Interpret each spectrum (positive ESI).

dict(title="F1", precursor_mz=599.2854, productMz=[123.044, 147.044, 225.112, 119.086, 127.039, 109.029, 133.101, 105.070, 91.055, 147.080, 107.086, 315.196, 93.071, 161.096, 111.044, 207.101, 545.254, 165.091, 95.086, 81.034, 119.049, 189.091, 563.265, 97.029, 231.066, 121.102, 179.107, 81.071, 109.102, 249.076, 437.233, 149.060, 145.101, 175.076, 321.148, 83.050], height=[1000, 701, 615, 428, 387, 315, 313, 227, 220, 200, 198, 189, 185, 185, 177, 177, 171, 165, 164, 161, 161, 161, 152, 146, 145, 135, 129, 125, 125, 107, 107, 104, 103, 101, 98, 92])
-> Losses from the precursor: 2 H2O to 563.265, 3 H2O to 545.254, C6H10O5 to 437.233. Formula candidates: C33H43O10+, score 0.79. Top candidate: [M+H]+ of C33H42O10. Under C33H43O10+: fragment formulas: 563.265 C33H39O8+, 545.254 C33H37O7+, 437.233 C27H33O5+, 321.148 C21H21O3+, 315.196 C20H27O3+, 249.076 C13H13O5+, 231.066 C13H11O4+, 225.112 C12H17O4+, 207.101 C12H15O3+, 189.091 C12H13O2+, 179.107 C11H15O2+, 175.076 C11H11O2+, 165.091 C10H13O2+, 161.096 C11H13O+, 149.060 C9H9O2+, 147.080 C10H11O+, 147.044 C9H7O2+, 145.101 C11H13+, 133.101 C10H13+, 127.039 C6H7O3+, 123.044 C7H7O2+, 121.102 C9H13+, 119.086 C9H11+, 119.049 C8H7O+, 111.044 C6H7O2+, 109.102 C8H13+, 109.029 C6H5O2+, 107.086 C8H11+, 105.070 C8H9+, 97.029 C5H5O2+, 95.086 C7H11+, 93.071 C7H9+, 91.055 C7H7+, 83.050 C5H7O+, 81.071 C6H9+, 81.034 C5H5O+. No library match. Energy setting: 27.5.

dict(title="F2", precursor_mz=615.2801, productMz=[127.039, 119.086, 121.029, 225.112, 109.029, 315.196, 133.101, 105.070, 107.086, 133.065, 109.102, 111.044, 95.086, 93.071, 97.029, 147.080, 81.034, 297.185, 165.091, 207.102, 91.055, 161.096, 121.101, 199.112, 81.071, 69.034, 189.091, 145.101, 159.117, 67.055, 441.228, 79.055, 171.117, 157.101, 179.107, 135.080], height=[1000, 735, 726, 705, 553, 524, 500, 493, 479, 471, 412, 379, 353, 344, 300, 297, 290, 288, 274, 274, 272, 266, 258, 254, 249, 231, 226, 221, 217, 214, 201, 190, 190, 175, 175, 171], ann=["C6H7O3+", "C9H11+", "C7H5O2+", "C12H17O4+", "C6H5O2+", "C20H27O3+", "C10H13+", "C8H9+", "C8H11+", "C9H9O+", "C8H13+", "C6H7O2+", "C7H11+", "C7H9+", "C5H5O2+", "C10H11O+", "C5H5O+", "C20H25O2+", "C10H13O2+", "C12H15O3+", "C7H7+", "C11H13O+", "C9H13+", "C14H15O+", "C6H9+", "C4H5O+", "C12H13O2+", "C11H13+", "C12H15+", "C5H7+", "C26H33O6+", "C6H7+", "C13H15+", "C12H13+", "C11H15O2+", "C9H11O+"])
-> Tentative composition C33H43O11+. Estimated probability 0.63. Energy setting: 27.5.

dict(title="F3", precursor_mz=615.2800, productMz=[127.039, 225.112, 119.086, 109.029, 315.195, 133.101, 105.070, 107.086, 111.044, 109.101, 133.065, 297.185, 207.101, 81.034, 93.070, 95.086, 161.096, 165.091, 97.029, 167.071, 147.080, 121.101, 199.112, 441.227, 189.091, 135.080, 145.101, 81.071, 67.055, 91.055, 69.034, 159.117, 179.107, 157.101, 143.085, 171.117], height=[1000, 775, 652, 590, 580, 497, 451, 385, 345, 343, 337, 303, 297, 291, 288, 284, 283, 268, 250, 236, 231, 228, 221, 213, 201, 200, 197, 192, 188, 188, 175, 166, 155, 132, 129, 129], ann=["C6H7O3+", "C12H17O4+", "C9H11+", "C6H5O2+", "C20H27O3+", "C10H13+", "C8H9+", "C8H11+", "C6H7O2+", "C8H13+", "C9H9O+", "C20H25O2+", "C12H15O3+", "C5H5O+", "C7H9+", "C7H11+", "C11H13O+", "C10H13O2+", "C5H5O2+", "C9H11O3+", "C10H11O+", "C9H13+", "C14H15O+", "C26H33O6+", "C12H13O2+", "C9H11O+", "C11H13+", "C6H9+", "C5H7+", "C7H7+", "C4H5O+", "C12H15+", "C11H15O2+", "C12H13+", "C11H11+", "C13H15+"])
-> Tentative composition C33H43O11+. Estimated probability 0.63. Energy setting: 27.5.

dict(title="F4", precursor_mz=600.1712, productMz=[147.044, 119.049, 91.055], height=[1000, 234, 102], ann=["C9H7O2+", "C8H7O+", "C7H7+"])
-> Tentative composition C29H30NO13+. Estimated probability 0.73. Energy setting: 27.5.

dict(title="F5", precursor_mz=612.3380, productMz=[317.211, 299.201, 119.086, 177.055, 133.101, 95.086, 109.102, 107.086, 147.117, 105.070, 145.028, 159.117, 81.071, 93.071, 121.101, 67.055, 145.101, 137.096, 85.029, 91.055, 146.036, 111.044, 157.101, 131.049, 97.065, 173.133, 117.034, 171.117, 97.029, 176.047, 281.190, 135.081, 183.117, 135.117, 161.133, 123.117], height=[1000, 320, 216, 138, 136, 127, 115, 106, 94, 93, 92, 92, 86, 81, 80, 75, 74, 70, 69, 64, 64, 60, 56, 54, 49, 47, 46, 44, 42, 41, 41, 40, 40, 39, 39, 38], ann=["C20H29O3+", "C20H27O2+", "C9H11+", "C10H9O3+", "C10H13+", "C7H11+", "C8H13+", "C8H11+", "C11H15+", "C8H9+", "C9H5O2+", "C12H15+", "C6H9+", "C7H9+", "C9H13+", "C5H7+", "C11H13+", "C9H13O+", "C4H5O2+", "C7H7+", "", "C6H7O2+", "C12H13+", "C9H7O+", "C6H9O+", "C13H17+", "C8H5O+", "C13H15+", "C5H5O2+", "", "C20H25O+", "C9H11O+", "C14H15+", "", "", ""])
-> Tentative composition C31H50NO11+. Estimated probability 0.83. Energy setting: 27.5.

dict(title="F6", precursor_mz=600.1712, productMz=[147.044, 119.049, 91.055], height=[1000, 252, 108], ann=["C9H7O2+", "C8H7O+", "C7H7+"])
-> Tentative composition C29H30NO13+. Estimated probability 0.73. Energy setting: 27.5.

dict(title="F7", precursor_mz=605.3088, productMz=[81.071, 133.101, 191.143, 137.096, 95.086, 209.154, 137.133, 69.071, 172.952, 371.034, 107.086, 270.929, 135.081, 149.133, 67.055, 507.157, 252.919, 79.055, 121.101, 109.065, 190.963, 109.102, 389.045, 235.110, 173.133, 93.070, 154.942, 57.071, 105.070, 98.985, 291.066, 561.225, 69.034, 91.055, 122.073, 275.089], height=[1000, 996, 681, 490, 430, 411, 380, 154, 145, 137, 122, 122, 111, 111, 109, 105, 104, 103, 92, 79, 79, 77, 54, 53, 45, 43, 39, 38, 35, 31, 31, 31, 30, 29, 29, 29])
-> Fragments with one fitting formula: 149.133 C11H17+, 137.133 C10H17+, 137.096 C9H13O+, 135.081 C9H11O+, 133.101 C10H13+, 121.101 C9H13+, 109.102 C8H13+, 109.065 C7H9O+, 107.086 C8H11+, 95.086 C7H11+, 81.071 C6H9+, 79.055 C6H7+. Formula candidates: C34H46NaO8+, score 0.25; C36H45O8+, score 0.09. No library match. Energy setting: 27.5.

dict(title="F8", precursor_mz=599.4881, productMz=[81.071, 95.086, 67.055, 599.490, 109.102, 93.070, 79.055, 69.071, 279.232, 55.055, 135.117, 121.102, 107.086, 261.222, 353.269, 105.070, 91.055, 57.071, 123.117, 119.086, 83.086, 71.086, 133.102, 145.102, 131.086, 147.117, 161.132, 243.211, 85.065, 97.102, 97.065, 71.050, 149.132, 159.117, 137.133, 163.148], height=[1000, 878, 779, 571, 405, 344, 282, 278, 278, 238, 224, 220, 208, 207, 207, 204, 193, 174, 155, 153, 152, 125, 120, 112, 110, 103, 95, 88, 77, 77, 72, 67, 63, 61, 60, 57], ann=["C6H9+", "C7H11+", "C5H7+", "C35H67O7+ precursor", "C8H13+", "C7H9+", "C6H7+", "C5H9+", "C18H31O2+", "C4H7+", "C10H15+", "C9H13+", "C8H11+", "C18H29O+", "C21H37O4+", "C8H9+", "C7H7+", "C4H9+", "C9H15+", "C9H11+", "C6H11+", "C5H11+", "C10H13+", "C11H13+", "C10H11+", "C11H15+", "C12H17+", "C18H27+", "C5H9O+", "C7H13+", "C6H9O+", "C4H7O+", "C11H17+", "C12H15+", "C10H17+", "C12H19+"])
-> Tentative composition C35H67O7+. Energy setting: 27.5.

dict(title="F9", precursor_mz=599.4880, productMz=[81.071, 95.086, 67.055, 599.489, 353.268, 109.102, 93.070, 279.232, 79.055, 69.071, 107.086, 121.101, 91.055, 261.221, 55.055, 135.117, 83.086, 57.071, 119.086, 105.070, 133.101, 123.117, 147.117, 131.086, 145.101, 97.102, 71.086, 161.132, 285.242, 149.132, 243.211, 137.132, 97.065, 179.143, 71.050, 85.102], height=[1000, 907, 772, 746, 461, 364, 360, 339, 305, 256, 241, 235, 210, 208, 185, 180, 177, 166, 157, 149, 141, 136, 127, 110, 110, 104, 102, 96, 87, 80, 77, 75, 71, 67, 66, 56], ann=["C6H9+", "C7H11+", "C5H7+", "C35H67O7+ precursor", "C21H37O4+", "C8H13+", "C7H9+", "C18H31O2+", "C6H7+", "C5H9+", "C8H11+", "C9H13+", "C7H7+", "C18H29O+", "C4H7+", "C10H15+", "C6H11+", "C4H9+", "C9H11+", "C8H9+", "C10H13+", "C9H15+", "C11H15+", "C10H11+", "C11H13+", "C7H13+", "C5H11+", "C12H17+", "C17H33O3+", "C11H17+", "C18H27+", "C10H17+", "C6H9O+", "C12H19O+", "C4H7O+", "C6H13+"])
-> Tentative composition C35H67O7+. Energy setting: 27.5.

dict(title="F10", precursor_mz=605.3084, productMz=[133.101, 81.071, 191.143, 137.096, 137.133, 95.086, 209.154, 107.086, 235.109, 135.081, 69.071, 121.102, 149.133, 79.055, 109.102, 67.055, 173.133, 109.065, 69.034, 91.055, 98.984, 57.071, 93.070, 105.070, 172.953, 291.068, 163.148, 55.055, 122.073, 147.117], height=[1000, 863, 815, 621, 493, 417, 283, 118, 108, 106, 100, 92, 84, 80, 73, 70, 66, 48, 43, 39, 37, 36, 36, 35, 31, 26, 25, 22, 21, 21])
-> Fragments with one fitting formula: 173.133 C13H17+, 149.133 C11H17+, 137.133 C10H17+, 137.096 C9H13O+, 135.081 C9H11O+, 133.101 C10H13+, 121.102 C9H13+, 109.102 C8H13+, 107.086 C8H11+, 95.086 C7H11+, 81.071 C6H9+, 79.055 C6H7+. Formula candidates: C29H50O11P+, score 0.33; C34H46NaO8+, score 0.22. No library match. Energy setting: 27.5.

dict(title="F11", precursor_mz=600.1712, productMz=[147.044, 119.049, 91.055], height=[1000, 252, 108], ann=["C9H7O2+", "C8H7O+", "C7H7+"])
-> Tentative composition C29H30NO13+. Estimated probability 0.73. Energy setting: 27.5.

dict(title="F12", precursor_mz=613.2653, productMz=[613.265, 553.244, 581.239, 243.114, 535.232, 327.135, 267.114, 241.134, 174.091, 465.194, 372.172, 269.129, 295.108, 105.070, 188.108, 358.154, 507.240, 119.086, 121.101, 478.198, 225.103, 344.138, 95.086, 243.090, 93.070, 67.055, 356.140, 378.156, 492.213, 418.176, 133.101, 328.147, 479.205, 490.202, 277.096, 227.118], height=[1000, 520, 351, 146, 81, 69, 57, 47, 45, 44, 43, 41, 38, 37, 37, 36, 36, 35, 34, 33, 32, 32, 31, 31, 30, 29, 29, 29, 29, 28, 27, 27, 27, 27, 26, 25], ann=["C34H37N4O7+ precursor", "C32H33N4O5+ loss of C2H4O2", "C33H33N4O6+ loss of CH4O", "C14H15N2O2+", "C29H33N3O7+•", "C18H19N2O4+", "C16H15N2O2+", "C15H17N2O+", "C11H12NO+", "", "C23H22N3O2+", "C16H17N2O2+", "C17H15N2O3+", "C8H9+", "C12H14NO+", "", "", "C9H11+", "C9H13+", "C26H28N3O6+", "C14H13N2O+", "", "C7H11+", "", "C7H9+", "C5H7+", "C22H18N3O2+", "C19H24NO7+", "C27H30N3O6+", "C24H24N3O4+", "C10H13+", "", "", "C32H28NO4+", "", "C14H15N2O+"])
-> C34H37N4O7+; most likely C34H36N4O7 as [M+H]+. No structure assigned. Class: Tetrapyrroles and derivatives. Estimated probability 0.89. Energy setting: 27.5.

dict(title="F13", precursor_mz=615.2801, productMz=[121.029, 119.086, 225.112, 105.070, 127.039, 107.086, 133.101, 93.070, 109.102, 95.086, 199.112, 161.096, 81.071, 145.101, 97.029, 315.196, 201.164, 121.102, 207.102, 147.080, 109.029, 91.055, 217.122, 131.086, 81.034, 135.081, 165.091, 441.227, 79.055, 111.044, 163.112, 159.117, 67.055, 185.097, 143.086, 179.107], height=[1000, 577, 453, 450, 446, 436, 422, 365, 303, 286, 281, 270, 243, 232, 221, 216, 213, 207, 204, 193, 192, 190, 187, 179, 175, 175, 175, 162, 157, 156, 156, 151, 149, 149, 142, 142], ann=["C7H5O2+", "C9H11+", "C12H17O4+", "C8H9+", "C6H7O3+", "C8H11+", "C10H13+", "C7H9+", "C8H13+", "C7H11+", "C14H15O+", "C11H13O+", "C6H9+", "C11H13+", "C5H5O2+", "C20H27O3+", "C15H21+", "C9H13+", "C12H15O3+", "C10H11O+", "C6H5O2+", "C7H7+", "C14H17O2+", "C10H11+", "C5H5O+", "C9H11O+", "C10H13O2+", "C26H33O6+", "C6H7+", "C6H7O2+", "C11H15O+", "C12H15+", "C5H7+", "C13H13O+", "C11H11+", "C11H15O2+"])
-> Tentative composition C33H43O11+. Estimated probability 0.63. Energy setting: 27.5.

dict(title="F14", precursor_mz=598.2859, productMz=[109.102, 225.112, 119.086, 133.101, 67.055, 207.102, 165.091, 97.029, 95.086, 333.206, 161.096, 147.080, 107.086, 179.107, 105.070, 189.091, 81.071, 93.071, 315.196, 91.055, 121.101, 69.034, 137.132, 123.081, 135.081, 137.096, 79.055, 143.086, 109.065, 145.101, 69.071, 85.029, 297.184, 135.117, 159.117], height=[1000, 539, 205, 164, 145, 139, 131, 116, 114, 111, 109, 106, 97, 96, 93, 91, 68, 67, 66, 52, 51, 49, 47, 41, 39, 28, 25, 25, 24, 24, 21, 21, 21, 20, 20], ann=["C8H13+", "C12H17O4+", "C9H11+", "C10H13+", "C5H7+", "C12H15O3+", "C10H13O2+", "C5H5O2+", "C7H11+", "C20H29O4+", "C11H13O+", "C10H11O+", "C8H11+", "C11H15O2+", "C8H9+", "C12H13O2+", "C6H9+", "C7H9+", "C20H27O3+", "C7H7+", "C9H13+", "C4H5O+", "C10H17+", "C8H11O+", "", "", "", "", "", "", "", "", "", "", ""])
-> Tentative composition C29H44NO12+. Estimated probability 0.83. Energy setting: 27.5.

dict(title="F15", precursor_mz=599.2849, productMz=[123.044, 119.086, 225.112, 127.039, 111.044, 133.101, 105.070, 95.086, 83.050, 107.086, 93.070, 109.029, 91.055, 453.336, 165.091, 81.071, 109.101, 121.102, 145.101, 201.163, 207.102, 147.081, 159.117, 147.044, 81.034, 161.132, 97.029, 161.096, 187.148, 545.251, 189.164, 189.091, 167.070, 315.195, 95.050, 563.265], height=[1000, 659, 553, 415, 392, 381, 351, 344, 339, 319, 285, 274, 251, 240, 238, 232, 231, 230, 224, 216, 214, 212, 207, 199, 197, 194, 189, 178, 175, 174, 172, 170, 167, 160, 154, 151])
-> Losses from the precursor: 2 H2O to 563.265. Formula candidates: C33H43O10+, score 0.79. Top candidate: [M+H]+ of C33H42O10. Under C33H43O10+: fragment formulas: 563.265 C33H39O8+, 315.195 C20H27O3+, 225.112 C12H17O4+, 207.102 C12H15O3+, 201.163 C15H21+, 189.164 C14H21+, 189.091 C12H13O2+, 187.148 C14H19+, 167.070 C9H11O3+, 165.091 C10H13O2+, 161.132 C12H17+, 161.096 C11H13O+, 159.117 C12H15+, 147.081 C10H11O+, 147.044 C9H7O2+, 145.101 C11H13+, 133.101 C10H13+, 127.039 C6H7O3+, 123.044 C7H7O2+, 121.102 C9H13+, 119.086 C9H11+, 111.044 C6H7O2+, 109.101 C8H13+, 109.029 C6H5O2+, 107.086 C8H11+, 105.070 C8H9+, 97.029 C5H5O2+, 95.086 C7H11+, 95.050 C6H7O+, 93.070 C7H9+, 91.055 C7H7+, 83.050 C5H7O+, 81.071 C6H9+, 81.034 C5H5O+. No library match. Energy setting: 27.5.

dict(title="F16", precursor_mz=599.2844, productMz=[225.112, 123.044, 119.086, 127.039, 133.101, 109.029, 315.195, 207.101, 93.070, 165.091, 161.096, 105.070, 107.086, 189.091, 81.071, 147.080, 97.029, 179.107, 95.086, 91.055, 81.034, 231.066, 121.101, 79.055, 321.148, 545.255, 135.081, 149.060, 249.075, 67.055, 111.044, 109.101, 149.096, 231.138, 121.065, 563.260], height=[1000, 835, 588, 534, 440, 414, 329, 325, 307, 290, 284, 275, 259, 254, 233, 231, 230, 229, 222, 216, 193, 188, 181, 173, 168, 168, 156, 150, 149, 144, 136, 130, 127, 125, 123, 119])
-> Losses from the precursor: 3 H2O to 545.255. Formula candidates: C33H43O10+, score 0.64. Top candidate: [M+H]+ of C33H42O10. Under C33H43O10+: main product ions: 545.255 C33H37O7+, 315.195 C20H27O3+, 249.075 C13H13O5+, 231.138 C15H19O2+, 231.066 C13H11O4+, 225.112 C12H17O4+, 207.101 C12H15O3+, 189.091 C12H13O2+, 179.107 C11H15O2+, 165.091 C10H13O2+, 161.096 C11H13O+, 149.096 C10H13O+, 149.060 C9H9O2+, 147.080 C10H11O+, 135.081 C9H11O+, 133.101 C10H13+, 127.039 C6H7O3+, 123.044 C7H7O2+, 121.101 C9H13+, 121.065 C8H9O+, 119.086 C9H11+, 111.044 C6H7O2+, 109.101 C8H13+, 109.029 C6H5O2+, 107.086 C8H11+, 105.070 C8H9+, 97.029 C5H5O2+, 95.086 C7H11+, 93.070 C7H9+, 91.055 C7H7+, 81.071 C6H9+, 81.034 C5H5O+, 79.055 C6H7+, 67.055 C5H7+. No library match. Energy setting: 27.5.

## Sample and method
Species named by the depositors: Solidago canadensis
Mass spectrometer: Q Exactive
Study: Reference metabolome of Solidago canadensis, several tissues, redundant spectra removed
